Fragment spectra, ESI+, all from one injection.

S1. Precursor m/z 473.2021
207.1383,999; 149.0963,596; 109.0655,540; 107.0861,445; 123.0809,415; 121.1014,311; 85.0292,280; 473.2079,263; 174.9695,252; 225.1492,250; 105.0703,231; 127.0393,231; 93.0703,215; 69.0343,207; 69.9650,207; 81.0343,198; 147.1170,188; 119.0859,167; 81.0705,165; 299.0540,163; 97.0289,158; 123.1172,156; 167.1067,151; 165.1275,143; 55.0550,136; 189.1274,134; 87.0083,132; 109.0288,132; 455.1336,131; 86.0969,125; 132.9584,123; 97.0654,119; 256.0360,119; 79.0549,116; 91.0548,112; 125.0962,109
Mass differences fit C12H20O10 to 149.0963. Fragments with one fitting formula: 165.1275 C11H17O+, 149.0963 C10H13O+, 147.1170 C11H15+, 127.0393 C6H7O3+, 125.0962 C8H13O+, 123.1172 C9H15+, 123.0809 C8H11O+, 121.1014 C9H13+, 119.0859 C9H11+, 109.0655 C7H9O+, 109.0288 C6H5O2+, 107.0861 C8H11+, 105.0703 C8H9+, 97.0654 C6H9O+, 97.0289 C5H5O2+, 93.0703 C7H9+, 91.0548 C7H7+, 87.0083 C3H3O3+, 86.0969 C5H12N+, 81.0705 C6H9+. CE 27.5.

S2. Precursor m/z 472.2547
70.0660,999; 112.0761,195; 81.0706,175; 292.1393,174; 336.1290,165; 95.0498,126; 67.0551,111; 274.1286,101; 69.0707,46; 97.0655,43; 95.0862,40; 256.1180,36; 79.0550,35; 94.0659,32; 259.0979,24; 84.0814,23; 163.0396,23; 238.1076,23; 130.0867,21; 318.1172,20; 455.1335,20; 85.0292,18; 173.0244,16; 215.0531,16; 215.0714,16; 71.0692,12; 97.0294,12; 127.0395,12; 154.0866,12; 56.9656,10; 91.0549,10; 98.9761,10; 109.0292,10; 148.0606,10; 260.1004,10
Fragments with one fitting formula: 112.0761 C6H10NO+, 95.0498 C6H7O+. CE 27.5.

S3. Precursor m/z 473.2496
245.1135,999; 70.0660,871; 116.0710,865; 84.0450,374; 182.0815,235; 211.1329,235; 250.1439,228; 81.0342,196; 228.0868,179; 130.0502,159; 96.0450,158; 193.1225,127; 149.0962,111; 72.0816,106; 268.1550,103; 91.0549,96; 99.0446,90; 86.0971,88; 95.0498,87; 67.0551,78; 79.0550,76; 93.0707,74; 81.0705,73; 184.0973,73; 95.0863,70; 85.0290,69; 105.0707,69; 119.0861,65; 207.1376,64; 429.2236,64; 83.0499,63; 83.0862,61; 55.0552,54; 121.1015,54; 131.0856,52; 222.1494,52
Fragments with one fitting formula: 149.0962 C10H13O+, 131.0856 C10H11+, 130.0502 C5H8NO3+, 121.1015 C9H13+, 119.0861 C9H11+, 116.0710 C5H10NO2+, 99.0446 C5H7O2+, 96.0450 C5H6NO+, 95.0498 C6H7O+, 91.0549 C7H7+, 86.0971 C5H12N+, 85.0290 C4H5O2+, 84.0450 C4H6NO+, 83.0862 C6H11+, 81.0705 C6H9+. CE 27.5.

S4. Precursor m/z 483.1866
273.1124,999 <C16H17O4+>; 173.0236,882; 215.0704,762 <C13H11O3+>; 259.0971,701 <C15H15O4+>; 97.0654,581 <C6H9O+>; 241.0864,490 <C15H13O3+>; 163.0393,341 <C9H7O3+>; 69.0707,169 <C5H9+>; 79.0551,167 <C6H7+>; 287.0552,123; 191.0342,120 <C10H7O4+>; 161.0240,118 <C9H5O3+>; 111.0811,104 <C7H11O+>; 135.0443,82 <C8H7O2+>; 177.0550,64 <C10H9O3+>; 81.0704,58 <C6H9+>; 57.0345,55 <C3H5O+>; 291.1231,49 <C16H19O5+>; 55.0551,48 <C4H7+>; 145.0283,46 <C9H5O2+>; 187.0402,45 <C11H7O3+>; 117.0342,44 <C8H5O+>; 133.0288,42 <C8H5O2+>; 159.0446,39; 259.0696,36; 91.0548,34; 112.0882,34; 71.0499,32; 147.0446,30; 185.0600,30; 195.0807,30; 162.0318,29; 89.0395,27; 185.0963,27; 233.0821,27; 428.3655,27
Ion C23H31O11+, likely [M+H]+ of C23H30O11; structure open. CE 27.5.

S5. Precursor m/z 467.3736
67.0551,999 <C5H7+>; 109.1016,743 <C8H13+>; 467.3737,709 <C28H51O5+ precursor>; 57.0708,345 <C4H9+>; 71.0864,271 <C5H11+>; 81.0706,260 <C6H9+>; 173.1175,244 <C9H17O3+>; 95.0861,239 <C7H11+>; 83.0862,157 <C6H11+>; 85.1019,129 <C6H13+>; 55.0551,119 <C4H7+>; 69.0708,97 <C5H9+>; 239.2367,69 <C16H31O+>; 91.0549,63 <C7H7+>; 97.1018,52 <C7H13+>; 123.1172,48 <C9H15+>; 155.1068,40 <C9H15O2+>; 79.0549,39; 119.0859,38; 59.0501,34; 93.0705,32; 65.0394,31; 137.0963,30; 85.0655,29; 71.0501,27; 107.0862,21; 111.0808,20; 137.1329,15; 57.0344,14; 111.1174,14; 151.1486,12; 89.0606,11; 125.1328,11
Tentative composition C28H51O5+. CE 27.5.

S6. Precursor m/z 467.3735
67.0551,999 <C5H7+>; 109.1016,778 <C8H13+>; 467.3737,705 <C28H51O5+ precursor>; 57.0708,412 <C4H9+>; 81.0706,352 <C6H9+>; 95.0861,303 <C7H11+>; 71.0863,271 <C5H11+>; 173.1174,216 <C9H17O3+>; 313.2737,214 <C19H37O3+>; 83.0862,187 <C6H11+>; 85.1019,162 <C6H13+>; 55.0551,156 <C4H7+>; 69.0707,115 <C5H9+>; 98.9847,110; 239.2369,104 <C16H31O+>; 155.0107,96; 91.0547,89 <C7H7+>; 119.0858,74 <C9H11+>; 97.1015,66 <C7H13+>; 85.0654,51 <C5H9O+>; 93.0703,51 <C7H9+>; 155.1069,51 <C9H15O2+>; 59.0499,48 <C3H7O+>; 79.0549,46 <C6H7+>; 123.1171,46 <C9H15+>; 71.0498,39; 57.0343,37; 111.0810,34; 107.0863,33; 65.0394,32; 137.0964,32; 105.0703,31; 89.0604,30; 109.0650,27; 449.2625,27; 125.0968,26
Tentative composition C28H51O5+. CE 27.5.

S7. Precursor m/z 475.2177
209.1540,999 <C13H21O2+>; 133.1014,666 <C10H13+>; 191.1432,580 <C13H19O+>; 227.1644,530 <C13H23O3+>; 95.0496,407 <C6H7O+>; 109.0653,395 <C7H9O+>; 173.1330,395 <C13H17+>; 72.0816,382; 85.0291,382 <C4H5O2+>; 147.1171,370 <C11H15+>; 69.0344,308 <C4H5O+>; 121.1013,296 <C9H13+>; 247.1300,296; 127.0392,284 <C6H7O3+>; 87.0084,234 <C3H3O3+>; 105.0704,234 <C8H9+>; 107.0861,222 <C8H11+>; 81.0704,210 <C6H9+>; 81.0343,197 <C5H5O+>; 118.0866,197; 153.0913,197 <C9H13O2+>; 91.0547,185 <C7H7+>; 109.0288,173 <C6H5O2+>; 79.0550,160 <C6H7+>; 93.0704,160 <C7H9+>; 97.0291,160 <C5H5O2+>; 84.0451,148; 99.0446,148 <C5H7O2+>; 95.0861,136 <C7H11+>; 109.1015,136 <C8H13+>; 119.0860,136 <C9H11+>; 71.0499,123 <C4H7O+>; 97.0654,123 <C6H9O+>; 131.0855,123 <C10H11+>; 184.0970,123; 135.0808,111 <C9H11O+>
Ion C22H35O11+, likely [M+H]+ of C22H34O11; structure open. CE 27.5.

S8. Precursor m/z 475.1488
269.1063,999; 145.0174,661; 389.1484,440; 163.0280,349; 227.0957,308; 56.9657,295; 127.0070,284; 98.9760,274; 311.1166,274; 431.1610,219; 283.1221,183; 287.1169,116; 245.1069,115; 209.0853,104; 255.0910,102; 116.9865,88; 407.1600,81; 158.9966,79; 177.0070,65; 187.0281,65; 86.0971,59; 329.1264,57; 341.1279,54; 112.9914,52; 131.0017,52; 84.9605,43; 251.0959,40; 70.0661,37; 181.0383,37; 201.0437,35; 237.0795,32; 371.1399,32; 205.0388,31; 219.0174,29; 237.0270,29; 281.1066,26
Reads as metal adduct ion. CE 27.5.

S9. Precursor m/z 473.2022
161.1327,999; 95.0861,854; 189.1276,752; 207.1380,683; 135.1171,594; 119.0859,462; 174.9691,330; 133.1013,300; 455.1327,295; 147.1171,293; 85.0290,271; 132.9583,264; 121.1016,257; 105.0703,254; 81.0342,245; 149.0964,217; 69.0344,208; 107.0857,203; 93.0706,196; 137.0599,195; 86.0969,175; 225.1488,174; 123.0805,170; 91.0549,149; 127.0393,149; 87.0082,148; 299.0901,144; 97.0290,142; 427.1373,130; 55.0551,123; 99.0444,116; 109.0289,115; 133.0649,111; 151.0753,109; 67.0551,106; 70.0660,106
Mass differences fit C12H20O10 to 149.0964. Fragments with one fitting formula: 161.1327 C12H17+, 149.0964 C10H13O+, 147.1171 C11H15+, 135.1171 C10H15+, 133.1013 C10H13+, 127.0393 C6H7O3+, 123.0805 C8H11O+, 121.1016 C9H13+, 119.0859 C9H11+, 109.0289 C6H5O2+, 107.0857 C8H11+, 105.0703 C8H9+, 99.0444 C5H7O2+, 97.0290 C5H5O2+, 95.0861 C7H11+, 93.0706 C7H9+, 91.0549 C7H7+, 87.0082 C3H3O3+, 86.0969 C5H12N+, 85.0290 C4H5O2+. CE 27.5.

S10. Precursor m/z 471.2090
70.0660,999 <C4H8N+>; 84.0451,963 <C4H6NO+>; 116.0710,422 <C5H10NO2+>; 182.0815,366 <C9H12NO3+>; 453.1986,308 <C20H29N4O8+ (H2O lost)>; 356.1455,293 <C15H22N3O7+>; 130.0502,221 <C5H8NO3+>; 72.0816,146 <C4H10N+>; 338.1347,140 <C15H20N3O6+>; 471.2097,137 <C20H31N4O9+ precursor>; 241.0820,126 <C10H13N2O5+>; 154.0865,118 <C8H12NO2+>; 310.1402,114 <C14H20N3O5+>; 137.1074,112 <C8H13N2+>; 409.2082,109 <C19H29N4O6+ (CH2O3 lost)>; 135.0920,106 <C8H11N2+>; 181.0974,103 <C9H13N2O2+>; 136.0759,101 <C8H10NO+>; 245.1136,68 <C10H17N2O5+>; 292.1290,68 <C14H18N3O4+>; 223.0716,65 <C10H11N2O4+>; 56.0504,60 <C3H6N+>; 227.1028,59 <C10H15N2O4+>; 138.0915,57 <C8H12NO+>; 167.0818,46 <C8H11N2O2+>; 294.1451,39; 312.1559,38; 99.0448,34; 183.1129,33; 320.1256,33; 94.0657,31; 195.0763,30; 199.1080,29; 126.0917,27; 108.0811,22; 454.1811,21
Ion C20H31N4O9+, likely [M+H]+ of C20H30N4O9; structure open. Class: Carboxylic acids and derivatives. CE 27.5.

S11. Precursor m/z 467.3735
67.0551,999 <C5H7+>; 109.1016,778 <C8H13+>; 467.3737,705 <C28H51O5+ precursor>; 57.0708,412 <C4H9+>; 81.0706,352 <C6H9+>; 95.0861,303 <C7H11+>; 71.0863,271 <C5H11+>; 173.1174,216 <C9H17O3+>; 313.2737,214 <C19H37O3+>; 83.0862,187 <C6H11+>; 85.1019,162 <C6H13+>; 55.0551,156 <C4H7+>; 69.0707,115 <C5H9+>; 98.9847,110; 239.2369,104 <C16H31O+>; 155.0107,96; 91.0547,89 <C7H7+>; 119.0858,74 <C9H11+>; 97.1015,66 <C7H13+>; 85.0654,51 <C5H9O+>; 93.0703,51 <C7H9+>; 155.1069,51 <C9H15O2+>; 59.0499,48 <C3H7O+>; 79.0549,46 <C6H7+>; 123.1171,46 <C9H15+>; 71.0498,39; 57.0343,37; 111.0810,34; 107.0863,33; 65.0394,32; 137.0964,32; 105.0703,31; 89.0604,30; 109.0650,27; 449.2625,27; 125.0968,26
Tentative composition C28H51O5+. CE 27.5.

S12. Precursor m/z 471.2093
70.0660,999 <C4H8N+>; 84.0451,954 <C4H6NO+>; 116.0710,409 <C5H10NO2+>; 182.0814,375 <C9H12NO3+>; 453.1985,320 <C20H29N4O8+ (H2O lost)>; 356.1451,277 <C15H22N3O7+>; 130.0502,203 <C5H8NO3+>; 338.1346,174 <C15H20N3O6+>; 241.0821,152 <C10H13N2O5+>; 72.0816,141 <C4H10N+>; 310.1402,129 <C14H20N3O5+>; 135.0919,118 <C8H11N2+>; 181.0972,110 <C9H13N2O2+>; 471.2081,110 <C20H31N4O9+ precursor>; 409.2082,106 <C19H29N4O6+ (CH2O3 lost)>; 154.0866,101 <C8H12NO2+>; 137.1074,100 <C8H13N2+>; 136.0758,86 <C8H10NO+>; 227.1026,70 <C10H15N2O4+>; 56.0504,59 <C3H6N+>; 245.1133,57 <C10H17N2O5+>; 292.1301,57 <C14H18N3O4+>; 138.0916,55 <C8H12NO+>; 320.1241,53 <C15H18N3O5+>; 223.0717,51 <C10H11N2O4+>; 312.1560,46 <C14H22N3O5+>; 94.0656,42 <C6H8N+>; 167.0814,38; 126.0914,34; 294.1443,31; 195.0770,30; 83.0611,27; 108.0813,27; 357.1306,27; 199.1078,26; 99.0446,23
Ion C20H31N4O9+, likely [M+H]+ of C20H30N4O9; structure open. CE 27.5.

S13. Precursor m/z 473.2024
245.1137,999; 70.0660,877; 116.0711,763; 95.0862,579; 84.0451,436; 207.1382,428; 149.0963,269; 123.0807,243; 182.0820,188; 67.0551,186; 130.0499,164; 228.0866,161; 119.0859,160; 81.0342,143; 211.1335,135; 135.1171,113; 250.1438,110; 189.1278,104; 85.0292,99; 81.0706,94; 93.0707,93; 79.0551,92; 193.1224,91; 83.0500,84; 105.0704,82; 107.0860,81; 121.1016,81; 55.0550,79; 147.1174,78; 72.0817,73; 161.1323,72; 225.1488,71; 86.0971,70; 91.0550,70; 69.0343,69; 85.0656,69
Mass differences fit C12H20O10 to 149.0963. Fragments with one fitting formula: 149.0963 C10H13O+, 147.1174 C11H15+, 135.1171 C10H15+, 130.0499 C5H8NO3+, 123.0807 C8H11O+, 121.1016 C9H13+, 119.0859 C9H11+, 116.0711 C5H10NO2+, 107.0860 C8H11+, 105.0704 C8H9+, 95.0862 C7H11+, 86.0971 C5H12N+. CE 27.5.

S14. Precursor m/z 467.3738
67.0551,999 <C5H7+>; 467.3741,818 <C28H51O5+ precursor>; 109.1017,752 <C8H13+>; 57.0708,357 <C4H9+>; 81.0707,274 <C6H9+>; 71.0864,248 <C5H11+>; 95.0862,247 <C7H11+>; 173.1177,232 <C9H17O3+>; 83.0863,155 <C6H11+>; 85.1019,135 <C6H13+>; 55.0552,132 <C4H7+>; 239.2369,86 <C16H31O+>; 69.0708,69 <C5H9+>; 97.1018,58 <C7H13+>; 91.0549,55 <C7H7+>; 119.0861,49 <C9H11+>; 123.1174,49 <C9H15+>; 155.1067,43 <C9H15O2+>; 85.0656,40 <C5H9O+>; 93.0705,40 <C7H9+>; 59.0501,38; 137.0963,35; 71.0501,31; 111.0810,27; 65.0396,25; 79.0549,25; 57.0345,22; 137.1331,22; 111.1174,15; 125.1330,15; 107.0860,14; 110.1050,13; 89.0604,11
Tentative composition C28H51O5+. CE 27.5.

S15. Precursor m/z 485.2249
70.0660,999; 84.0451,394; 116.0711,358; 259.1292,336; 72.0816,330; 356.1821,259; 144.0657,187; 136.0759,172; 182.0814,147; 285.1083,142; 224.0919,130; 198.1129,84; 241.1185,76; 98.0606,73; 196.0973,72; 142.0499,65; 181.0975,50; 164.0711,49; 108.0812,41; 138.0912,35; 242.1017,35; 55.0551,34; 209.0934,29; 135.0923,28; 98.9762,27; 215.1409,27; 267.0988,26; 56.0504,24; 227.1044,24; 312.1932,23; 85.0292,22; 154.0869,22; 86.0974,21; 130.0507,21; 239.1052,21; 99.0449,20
Mass differences fit C5H7NO3 to 356.1821. Fragments with one fitting formula: 144.0657 C6H10NO3+, 142.0499 C6H8NO3+, 136.0759 C8H10NO+, 116.0711 C5H10NO2+, 98.0606 C5H8NO+. CE 27.5.

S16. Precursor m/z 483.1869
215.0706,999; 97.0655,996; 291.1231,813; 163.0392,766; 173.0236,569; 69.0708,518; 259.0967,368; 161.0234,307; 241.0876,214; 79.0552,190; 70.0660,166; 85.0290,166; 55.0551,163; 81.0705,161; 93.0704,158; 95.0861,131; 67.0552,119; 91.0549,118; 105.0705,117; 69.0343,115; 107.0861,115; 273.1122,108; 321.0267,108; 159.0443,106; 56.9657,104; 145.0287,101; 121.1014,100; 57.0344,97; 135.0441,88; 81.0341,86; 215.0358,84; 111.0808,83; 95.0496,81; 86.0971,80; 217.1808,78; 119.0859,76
Fragments with one fitting formula: 121.1014 C9H13+, 119.0859 C9H11+, 111.0808 C7H11O+, 107.0861 C8H11+, 105.0705 C8H9+, 97.0655 C6H9O+, 95.0861 C7H11+, 95.0496 C6H7O+, 93.0704 C7H9+, 91.0549 C7H7+, 86.0971 C5H12N+, 85.0290 C4H5O2+, 81.0705 C6H9+, 81.0341 C5H5O+. CE 27.5.

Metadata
Study organism: Juncus setchuensis
Acquired on: Q Exactive
Study: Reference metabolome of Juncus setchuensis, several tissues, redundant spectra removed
